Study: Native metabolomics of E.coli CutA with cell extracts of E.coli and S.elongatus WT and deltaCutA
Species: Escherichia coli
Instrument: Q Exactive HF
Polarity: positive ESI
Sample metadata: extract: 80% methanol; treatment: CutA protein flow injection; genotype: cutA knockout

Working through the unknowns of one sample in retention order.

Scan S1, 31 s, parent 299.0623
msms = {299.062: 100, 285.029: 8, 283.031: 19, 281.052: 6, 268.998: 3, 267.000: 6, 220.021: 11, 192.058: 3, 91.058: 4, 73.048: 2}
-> Reads as metal adduct ion.

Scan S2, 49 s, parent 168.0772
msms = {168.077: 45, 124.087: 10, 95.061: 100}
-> [M+H]+ of C7H9N3O2, probably Spinacine, O=C(O)C1Cc2[nH]cnc2CN1.
Ranked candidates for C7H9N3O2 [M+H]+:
0.86 Spinacine, O=C(O)C1Cc2[nH]cnc2CN1
0.14 not listed
Assigned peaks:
168.077 = precursor
124.087 = C6H10N3+ (CO2 lost)
95.061 = C5H7N2+ (C2H3NO2 lost)

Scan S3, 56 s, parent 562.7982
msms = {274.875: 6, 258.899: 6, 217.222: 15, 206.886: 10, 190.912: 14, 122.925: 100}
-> Reads as inorganic or metal-containing ion.

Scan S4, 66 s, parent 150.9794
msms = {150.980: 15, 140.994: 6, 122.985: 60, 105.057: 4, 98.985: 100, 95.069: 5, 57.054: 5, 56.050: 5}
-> Composition C3H4O5P+; not identified further.

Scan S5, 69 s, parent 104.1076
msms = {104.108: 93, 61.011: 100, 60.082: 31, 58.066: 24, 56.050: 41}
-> Composition C5H14NO+; not identified further.

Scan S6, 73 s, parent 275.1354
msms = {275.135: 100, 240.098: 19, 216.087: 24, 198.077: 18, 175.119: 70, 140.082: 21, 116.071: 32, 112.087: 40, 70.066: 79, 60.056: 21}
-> [M+H]+ of C10H18N4O5; a weak lead is 5-carbamimidamido-2-(3-carboxypropanoylamino)pentanoic acid, NC(N)=NCCCC(NC(=O)CCC(=O)O)C(=O)O or something close to it. Likely class: Carboxylic acids and derivatives.
Ranked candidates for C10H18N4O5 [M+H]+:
0.12 5-carbamimidamido-2-(3-carboxypropanoylamino)pentanoic acid, NC(N)=NCCCC(NC(=O)CCC(=O)O)C(=O)O
0.88 not listed
Assigned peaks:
275.135 = precursor
240.098 = C10H14N3O4+ (H2O + NH3 lost)
216.087 = C9H14NO5+ (CH5N3 lost)
198.077 = C9H12NO4+ (CH7N3O lost)
175.119 = C6H15N4O2+
140.082 = C6H10N3O+
116.071 = C5H10NO2+
112.087 = C5H10N3+
70.066 = C4H8N+

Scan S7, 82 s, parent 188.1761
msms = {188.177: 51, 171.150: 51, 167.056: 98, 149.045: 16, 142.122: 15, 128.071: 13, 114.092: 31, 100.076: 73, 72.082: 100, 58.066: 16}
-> [M+H]+ of C9H21N3O; a weak lead is N8-Acetylspermidine, CC(=O)NCCCCNCCCN or something close to it.
Ranked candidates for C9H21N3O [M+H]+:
0.21 N1-Acetylspermidine, CC(=O)NCCCNCCCCN
0.08 N8-Acetylspermidine, CC(=O)NCCCCNCCCN
0.04 5-amino-N-(4-aminobutyl)pentanamide, NCCCCNC(=O)CCCCN
0.67 not listed
Assigned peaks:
188.177 = precursor
171.150 = C9H19N2O+ (NH3 lost)
142.122 = C8H16NO+ (CH6N2 lost)
114.092 = C6H12NO+ (C3H10N2 lost)
100.076 = C5H10NO+ (C4H12N2 lost)
72.082 = C4H10N+
58.066 = C3H8N+

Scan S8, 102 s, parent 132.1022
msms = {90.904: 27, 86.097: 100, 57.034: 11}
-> Likely Leucine, CC(C)CC(N)C(=O)O or a close isomer (C6H13NO2, [M+H]+).
Ranked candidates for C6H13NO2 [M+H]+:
0.80 Leucine, CC(C)CC(N)C(=O)O
0.20 not listed
Assigned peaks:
86.097 = C5H12N+ (CH2O2 lost)
57.034 = C3H5O+ (C3H9NO lost)

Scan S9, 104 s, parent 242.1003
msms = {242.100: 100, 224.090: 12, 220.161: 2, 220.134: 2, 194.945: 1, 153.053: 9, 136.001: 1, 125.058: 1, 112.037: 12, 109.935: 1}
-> [M+Na]+ of C9H17NO5, probably pantothenic acid, CC(C)(CO)C(O)C(=O)NCCC(=O)O.
Ranked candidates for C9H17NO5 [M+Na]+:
0.83 pantothenic acid, CC(C)(CO)C(O)C(=O)NCCC(=O)O
0.17 not listed
Assigned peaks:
242.100 = precursor
224.090 = C9H15NNaO4+ (H2O lost)
153.053 = C6H10NaO3+ (C3H7NO2 lost)
125.058 = C5H10NaO2+
112.037 = C3H7NNaO2+

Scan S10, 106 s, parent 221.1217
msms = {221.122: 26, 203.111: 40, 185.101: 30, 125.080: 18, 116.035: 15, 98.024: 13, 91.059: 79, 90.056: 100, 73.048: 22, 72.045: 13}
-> Composition C9H18NO5+; not identified further. The selected precursor is its M+1 isotope peak.

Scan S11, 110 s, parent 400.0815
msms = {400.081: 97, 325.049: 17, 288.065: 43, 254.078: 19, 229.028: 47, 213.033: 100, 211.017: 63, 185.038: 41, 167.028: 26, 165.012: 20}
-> Mass differences fit C2H5NO2 to 325.049. Formula candidates: C15H18N3O8S+ 0.68. If right, neutral C15H17N3O8S, [M+H]+. Under C15H18N3O8S+: peaks explained: 325.049 C13H13N2O6S+, 288.065 C10H14N3O5S+, 254.078 C10H12N3O5+, 229.028 C8H9N2O4S+, 213.033 C8H9N2O3S+, 211.017 C8H7N2O3S+, 185.038 C7H9N2O2S+, 167.028 C7H7N2OS+, 165.012 C7H5N2OS+.

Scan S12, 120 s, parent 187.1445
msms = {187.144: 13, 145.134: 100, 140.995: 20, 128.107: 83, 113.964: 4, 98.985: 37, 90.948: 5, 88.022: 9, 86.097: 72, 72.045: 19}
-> Tentatively N-(5-acetamidopentyl)acetamide, CC(=O)NCCCCCNC(C)=O (C9H18N2O2, [M+H]+). Likely class: Carboxylic acids and derivatives.
Ranked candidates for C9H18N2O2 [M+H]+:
0.54 N-(5-acetamidopentyl)acetamide, CC(=O)NCCCCCNC(C)=O
0.46 not listed
Assigned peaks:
187.144 = precursor
145.134 = C7H17N2O+ (C2H2O lost)
128.107 = C7H14NO+ (C2H5NO lost)
86.097 = C5H12N+
72.045 = C3H6NO+

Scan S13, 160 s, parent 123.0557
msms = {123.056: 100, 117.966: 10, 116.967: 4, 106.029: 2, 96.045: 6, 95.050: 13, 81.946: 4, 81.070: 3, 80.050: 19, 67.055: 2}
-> [M+H]+ of C6H6N2O, probably Nicotinamide, NC(=O)c1cccnc1.

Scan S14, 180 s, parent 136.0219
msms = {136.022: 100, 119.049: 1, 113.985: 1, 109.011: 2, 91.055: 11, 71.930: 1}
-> Best ion formula, uncertain: C7H6NS+.

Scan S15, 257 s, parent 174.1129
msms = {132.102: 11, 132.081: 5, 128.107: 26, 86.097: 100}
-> [M+H]+ of C8H15NO3; a weak lead is N-acetyl-l-leucine, CC(=O)NC(CC(C)C)C(=O)O or something close to it.
Ranked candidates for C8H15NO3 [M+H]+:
0.63 N-acetyl-l-leucine, CC(=O)NC(CC(C)C)C(=O)O
0.06 N-Acetyl-allo-isoleucine, CCC(C)C(NC(C)=O)C(=O)O
0.06 N-acetyl-d-norleucine, CCCCC(NC(C)=O)C(=O)O
0.25 not listed
Assigned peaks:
132.102 = C6H14NO2+ (C2H2O lost)
128.107 = C7H14NO+ (CH2O2 lost)
86.097 = C5H12N+ (C3H4O3 lost)

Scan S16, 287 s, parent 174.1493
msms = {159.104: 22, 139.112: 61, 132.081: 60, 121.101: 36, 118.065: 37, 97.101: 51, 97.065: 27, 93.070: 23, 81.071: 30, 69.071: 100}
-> Ion C9H20NO2+, likely [M+NH4]+ of C9H16O2; structure open.
Ranked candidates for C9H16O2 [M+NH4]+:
0.10 Hept-trans-2-en-1-yl acetate, CCCCC=CCOC(C)=O
0.90 not listed
Assigned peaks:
139.112 = C9H15O+ (H2O + NH3 lost)
121.101 = C9H13+ (2 H2O + NH3 lost)
97.101 = C7H13+ (C2H7NO2 lost)
97.065 = C6H9O+ (C3H11NO lost)
93.070 = C7H9+ (C2H11NO2 lost)
81.071 = C6H9+ (C3H11NO2 lost)
69.071 = C5H9+

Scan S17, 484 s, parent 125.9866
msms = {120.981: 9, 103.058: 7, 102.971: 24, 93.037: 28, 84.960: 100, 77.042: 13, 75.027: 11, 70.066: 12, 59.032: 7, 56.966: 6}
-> Reads as inorganic or metal-containing ion.

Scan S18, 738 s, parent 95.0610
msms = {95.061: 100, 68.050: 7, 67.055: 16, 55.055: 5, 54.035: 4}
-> Ion C5H7N2+, likely [M+H]+ of C5H6N2; structure open.
Ranked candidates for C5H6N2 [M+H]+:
0.25 2-methylpyrazine, Cc1cnccn1
0.03 2-methyl-2,3-diazabicyclo[3.1.0]hexa-1(5),3-diene, Cn1ncc2c1C2
0.72 not listed
Assigned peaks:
95.061 = precursor
68.050 = C4H6N+ (HCN lost)
55.055 = C4H7+ (CN2 lost)
54.035 = C3H4N+ (C2H3N lost)

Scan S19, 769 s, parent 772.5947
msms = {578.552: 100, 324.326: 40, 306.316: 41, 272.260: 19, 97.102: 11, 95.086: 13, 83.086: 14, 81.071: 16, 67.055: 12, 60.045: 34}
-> Fragments with one fitting formula: 97.102 C7H13+, 95.086 C7H11+, 83.086 C6H11+.

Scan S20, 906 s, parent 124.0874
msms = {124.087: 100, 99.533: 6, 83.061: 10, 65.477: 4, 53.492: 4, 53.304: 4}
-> Composition C6H10N3+; not identified further. A better scan would help confirm this.

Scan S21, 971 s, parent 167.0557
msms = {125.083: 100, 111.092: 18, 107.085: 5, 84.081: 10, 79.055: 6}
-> Unassigned.

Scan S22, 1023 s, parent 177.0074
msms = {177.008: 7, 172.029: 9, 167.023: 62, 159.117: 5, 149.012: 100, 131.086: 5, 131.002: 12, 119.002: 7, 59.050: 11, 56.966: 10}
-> Reads as calcium adduct ion (CaC4H9O5+).
